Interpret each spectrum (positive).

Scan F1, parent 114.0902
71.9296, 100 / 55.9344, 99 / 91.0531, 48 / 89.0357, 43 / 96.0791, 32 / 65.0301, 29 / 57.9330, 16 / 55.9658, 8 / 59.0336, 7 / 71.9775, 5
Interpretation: Best ion formula, uncertain: C6H12NO+. Some main peaks are unassigned, so the spectrum may be mixed. RT 25.6 min.

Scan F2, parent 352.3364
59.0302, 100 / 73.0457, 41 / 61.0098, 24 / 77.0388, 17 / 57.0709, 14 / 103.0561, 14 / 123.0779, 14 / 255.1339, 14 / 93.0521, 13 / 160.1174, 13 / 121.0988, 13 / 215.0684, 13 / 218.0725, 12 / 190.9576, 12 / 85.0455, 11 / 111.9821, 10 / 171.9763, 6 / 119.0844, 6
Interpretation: Small ions: 119.0844 C9H11+, 77.0388 C6H5+. RT 25.7 min.

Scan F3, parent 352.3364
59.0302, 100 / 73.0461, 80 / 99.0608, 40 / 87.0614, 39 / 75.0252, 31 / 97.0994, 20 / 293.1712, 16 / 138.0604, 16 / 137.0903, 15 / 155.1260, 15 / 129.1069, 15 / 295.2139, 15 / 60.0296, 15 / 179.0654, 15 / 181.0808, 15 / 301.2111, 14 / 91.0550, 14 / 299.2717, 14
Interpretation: Small ions: 97.0994 C7H13+. RT 25.6 min.

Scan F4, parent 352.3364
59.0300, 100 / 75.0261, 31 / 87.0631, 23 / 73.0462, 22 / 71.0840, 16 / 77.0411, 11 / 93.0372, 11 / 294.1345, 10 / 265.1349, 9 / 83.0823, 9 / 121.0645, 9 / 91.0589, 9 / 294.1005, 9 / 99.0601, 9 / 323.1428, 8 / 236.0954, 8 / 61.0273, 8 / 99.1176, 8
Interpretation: Small ions: 121.0645 C8H9O+, 71.0840 C5H11+, 61.0273 C2H5O2+. RT 25.7 min.

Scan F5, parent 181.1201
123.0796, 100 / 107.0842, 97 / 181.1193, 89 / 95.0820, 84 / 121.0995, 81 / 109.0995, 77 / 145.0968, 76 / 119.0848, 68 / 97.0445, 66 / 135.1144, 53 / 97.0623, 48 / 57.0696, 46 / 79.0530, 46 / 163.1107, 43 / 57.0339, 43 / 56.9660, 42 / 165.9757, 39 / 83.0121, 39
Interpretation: Ion formula C11H17O2+; adduct and structure open. RT 25.8 min.

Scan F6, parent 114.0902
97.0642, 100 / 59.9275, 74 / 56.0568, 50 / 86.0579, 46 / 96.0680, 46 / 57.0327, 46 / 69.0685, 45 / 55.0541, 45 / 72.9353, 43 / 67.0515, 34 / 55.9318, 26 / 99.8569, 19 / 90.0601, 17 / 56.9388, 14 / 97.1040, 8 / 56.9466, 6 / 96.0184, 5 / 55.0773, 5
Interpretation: Ion formula C6H12NO+; adduct and structure open. Some main peaks are unassigned, so the spectrum may be mixed. RT 25.8 min.

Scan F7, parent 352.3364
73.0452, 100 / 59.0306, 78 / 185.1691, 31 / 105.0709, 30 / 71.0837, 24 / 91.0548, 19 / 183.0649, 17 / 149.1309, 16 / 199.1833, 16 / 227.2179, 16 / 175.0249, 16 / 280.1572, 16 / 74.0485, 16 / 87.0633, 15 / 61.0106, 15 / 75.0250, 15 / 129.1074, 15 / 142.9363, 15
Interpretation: Small ions: 149.1309 C11H17+. RT 25.8 min.

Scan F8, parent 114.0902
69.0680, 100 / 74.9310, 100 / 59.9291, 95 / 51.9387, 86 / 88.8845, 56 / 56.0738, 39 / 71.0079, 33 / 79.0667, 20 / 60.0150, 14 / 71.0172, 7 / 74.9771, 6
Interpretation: Best ion formula, uncertain: C6H12NO+. Some main peaks are unassigned, so the spectrum may be mixed. RT 25.7 min.

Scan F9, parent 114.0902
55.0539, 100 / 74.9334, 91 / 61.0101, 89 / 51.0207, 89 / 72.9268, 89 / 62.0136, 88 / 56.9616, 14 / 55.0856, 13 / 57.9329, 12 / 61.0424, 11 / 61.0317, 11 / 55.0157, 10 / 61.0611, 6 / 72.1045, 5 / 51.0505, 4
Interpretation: Ion formula C6H12NO+; adduct and structure open. Some main peaks are unassigned, so the spectrum may be mixed. RT 25.8 min.

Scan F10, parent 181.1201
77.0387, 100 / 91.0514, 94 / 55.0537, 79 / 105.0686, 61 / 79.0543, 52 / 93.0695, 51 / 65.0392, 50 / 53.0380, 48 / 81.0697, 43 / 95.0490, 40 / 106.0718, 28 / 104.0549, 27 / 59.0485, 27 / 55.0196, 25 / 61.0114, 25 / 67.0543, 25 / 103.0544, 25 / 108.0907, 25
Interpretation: Best ion formula, uncertain: C11H17O2+. RT 25.7 min.
Peak assignments: 105.0686 C8H9+ loss of C3H8O2; 103.0544 C8H7+ loss of C3H10O2; 95.0490 C6H7O+ loss of C5H10O; 93.0695 C7H9+ loss of C4H8O2; 81.0697 C6H9+; 79.0543 C6H7+; 77.0387 C6H5+; 67.0543 C5H7+; 59.0485 C3H7O+; 55.0537 C4H7+; 53.0380 C4H5+

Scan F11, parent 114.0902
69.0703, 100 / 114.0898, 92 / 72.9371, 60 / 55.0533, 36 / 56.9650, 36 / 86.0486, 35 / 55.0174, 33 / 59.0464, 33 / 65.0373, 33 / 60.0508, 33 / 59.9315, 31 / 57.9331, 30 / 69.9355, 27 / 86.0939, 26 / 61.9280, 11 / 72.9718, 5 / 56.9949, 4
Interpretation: Best ion formula, uncertain: C6H12NO+. RT 25.6 min.

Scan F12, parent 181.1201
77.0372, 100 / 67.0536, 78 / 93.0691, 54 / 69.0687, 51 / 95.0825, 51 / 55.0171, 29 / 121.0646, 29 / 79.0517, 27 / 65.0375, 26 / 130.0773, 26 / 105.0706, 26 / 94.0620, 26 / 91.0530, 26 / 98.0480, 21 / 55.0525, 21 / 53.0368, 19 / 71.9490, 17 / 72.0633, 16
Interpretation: Ion C11H17O2+, likely [M+H]+ of C11H16O2; structure open. RT 25.8 min.
Possible structures for C11H16O2 [M+H]+ (probability): 6-(1-hydroxycyclopentyl)cyclohex-2-en-1-one, O=C1C=CCCC1C1(O)CCCC1 (0.08); spiro[5.5]undecane-2,4-dione, O=C1CC(=O)CC2(CCCCC2)C1 (0.04); something else (0.88)
Peak assignments: 130.0773 C10H10+•; 121.0646 C8H9O+ loss of C3H8O; 93.0691 C7H9+ loss of C4H8O2; 91.0530 C7H7+ loss of C4H10O2; 77.0372 C6H5+; 69.0687 C5H9+; 67.0536 C5H7+; 65.0375 C5H5+; 55.0171 C3H3O+

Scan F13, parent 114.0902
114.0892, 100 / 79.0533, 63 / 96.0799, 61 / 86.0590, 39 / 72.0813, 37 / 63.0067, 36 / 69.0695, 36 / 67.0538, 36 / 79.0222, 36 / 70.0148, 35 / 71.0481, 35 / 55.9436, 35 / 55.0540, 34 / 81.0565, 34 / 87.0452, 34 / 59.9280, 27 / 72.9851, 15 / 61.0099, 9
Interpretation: Ion C6H12NO+, likely [M+H]+ of C6H11NO; structure open. RT 25.7 min.
Possible structures (probability): Leucine, CC(C)CC(N)C(=O)O as [M+H-H2O]+ (0.17); Caprolactam, OC1=NCCCCC1 as [M+H]+ (0.10); something else (0.73)
Peak assignments: 114.0892 C6H12NO+ precursor; 96.0799 C6H10N+ loss of H2O; 86.0590 C4H8NO+ loss of C2H4; 79.0533 C6H7+ loss of H2O + NH3; 71.0481 C4H7O+ loss of C2H5N; 69.0695 C5H9+ loss of CH3NO; 67.0538 C5H7+ loss of CH5NO; 55.0540 C4H7+ loss of C2H5NO

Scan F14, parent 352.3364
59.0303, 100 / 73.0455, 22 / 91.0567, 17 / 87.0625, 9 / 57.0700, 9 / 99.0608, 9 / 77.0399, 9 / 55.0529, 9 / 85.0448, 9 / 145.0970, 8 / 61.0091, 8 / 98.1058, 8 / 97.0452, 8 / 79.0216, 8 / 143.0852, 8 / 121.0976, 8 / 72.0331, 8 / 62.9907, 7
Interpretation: Small ions: 143.0852 C11H11+, 57.0700 C4H9+, 55.0529 C4H7+. RT 25.6 min.

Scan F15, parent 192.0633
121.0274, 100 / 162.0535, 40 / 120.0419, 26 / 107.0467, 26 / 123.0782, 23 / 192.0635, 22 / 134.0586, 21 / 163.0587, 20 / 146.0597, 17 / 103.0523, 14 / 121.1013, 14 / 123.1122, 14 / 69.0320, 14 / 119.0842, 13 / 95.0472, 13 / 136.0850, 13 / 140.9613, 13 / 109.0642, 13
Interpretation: Best ion formula, uncertain: C10H10NO3+. RT 25.6 min.

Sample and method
Species: Brachypodium distachyon
Mass spectrometer: 6520 Quadrupole Time-of-Flight LC/MS
Strain: Bd21 and SBW25
Material: plant growth solution
Data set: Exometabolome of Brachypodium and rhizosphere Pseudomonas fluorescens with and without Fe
